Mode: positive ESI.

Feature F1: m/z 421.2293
60.0448=8 (C2H6NO+),
70.0654=9 (C4H8N+),
86.0965=100 (C5H12N+),
116.0706=8 (C5H10NO2+),
161.0920=8 (C6H13N2O3+),
171.0764=13 (C7H11N2O3+),
173.0922=17 (C7H13N2O3+),
215.1390=10 (C10H19N2O3+),
233.1494=19 (C10H21N2O4+),
284.1604=14 (C13H22N3O4+)
Interpretation: Best ion formula, uncertain: C17H33N4O8+. This ion alone may not settle the call. tR 0.6 min.

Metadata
Source: Homo sapiens
MS platform: Q Exactive
Study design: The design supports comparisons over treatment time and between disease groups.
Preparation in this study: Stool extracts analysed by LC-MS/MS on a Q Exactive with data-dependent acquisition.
Time: week 0
Clinical group: Crohn's disease
Material: feces
Study: Untargeted Metabolomics Samples UCSD
